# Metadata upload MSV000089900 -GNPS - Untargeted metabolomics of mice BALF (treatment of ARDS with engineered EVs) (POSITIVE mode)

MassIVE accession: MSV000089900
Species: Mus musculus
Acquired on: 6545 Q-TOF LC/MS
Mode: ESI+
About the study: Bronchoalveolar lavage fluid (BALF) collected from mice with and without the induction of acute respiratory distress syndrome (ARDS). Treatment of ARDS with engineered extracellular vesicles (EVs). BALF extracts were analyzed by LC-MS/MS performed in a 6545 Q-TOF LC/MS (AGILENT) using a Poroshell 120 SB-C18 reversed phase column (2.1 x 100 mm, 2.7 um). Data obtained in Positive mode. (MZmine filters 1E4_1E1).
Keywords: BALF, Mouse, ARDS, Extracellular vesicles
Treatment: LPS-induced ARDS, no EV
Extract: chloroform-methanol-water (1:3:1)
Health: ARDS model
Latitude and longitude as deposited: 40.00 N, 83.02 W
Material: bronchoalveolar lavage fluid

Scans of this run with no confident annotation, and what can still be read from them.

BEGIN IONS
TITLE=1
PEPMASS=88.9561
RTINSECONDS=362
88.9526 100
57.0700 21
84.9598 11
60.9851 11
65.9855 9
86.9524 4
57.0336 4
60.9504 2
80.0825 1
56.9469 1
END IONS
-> Likely inorganic or metal-containing ion. This scan alone may not settle the call. Estimated probability 0.78.

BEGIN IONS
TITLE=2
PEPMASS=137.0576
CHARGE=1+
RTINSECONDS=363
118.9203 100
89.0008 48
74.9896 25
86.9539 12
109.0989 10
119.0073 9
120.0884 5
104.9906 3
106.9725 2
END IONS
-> The ion is C6H10NaO2+. This ion alone may not settle the call. Much of the strong signal is not assigned to this ion.

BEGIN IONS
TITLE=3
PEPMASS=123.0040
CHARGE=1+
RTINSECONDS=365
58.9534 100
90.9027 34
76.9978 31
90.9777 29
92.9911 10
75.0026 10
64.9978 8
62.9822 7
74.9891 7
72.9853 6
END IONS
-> Likely inorganic or metal-containing ion. This scan alone may not settle the call. Estimated probability 0.78.

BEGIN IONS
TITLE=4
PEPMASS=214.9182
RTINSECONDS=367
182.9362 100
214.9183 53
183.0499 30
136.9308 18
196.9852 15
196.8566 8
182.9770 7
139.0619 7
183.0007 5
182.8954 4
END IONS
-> Likely inorganic or metal-containing ion. This scan alone may not settle the call. Estimated probability 0.78.

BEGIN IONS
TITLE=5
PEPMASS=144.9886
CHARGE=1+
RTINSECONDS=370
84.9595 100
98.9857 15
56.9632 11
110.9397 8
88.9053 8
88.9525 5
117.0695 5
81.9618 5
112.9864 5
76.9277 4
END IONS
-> Likely inorganic or metal-containing ion. Estimated probability 0.80.

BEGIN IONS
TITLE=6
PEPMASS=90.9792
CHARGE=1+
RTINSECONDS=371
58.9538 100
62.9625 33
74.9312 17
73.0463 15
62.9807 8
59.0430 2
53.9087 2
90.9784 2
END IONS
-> Likely inorganic or metal-containing ion. Estimated probability 0.80.

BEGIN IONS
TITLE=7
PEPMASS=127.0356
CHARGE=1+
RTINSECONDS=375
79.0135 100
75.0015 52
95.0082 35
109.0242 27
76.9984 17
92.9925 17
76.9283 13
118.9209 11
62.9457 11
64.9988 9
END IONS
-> Probably not a sample metabolite as such: magnesium adduct ion, MgC3H7N2O2+. Estimated probability 0.71.

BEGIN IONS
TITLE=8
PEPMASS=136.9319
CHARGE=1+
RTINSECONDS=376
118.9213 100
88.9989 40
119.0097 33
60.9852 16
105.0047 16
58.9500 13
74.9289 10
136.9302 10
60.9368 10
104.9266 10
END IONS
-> Likely inorganic or metal-containing ion. Estimated probability 0.80.
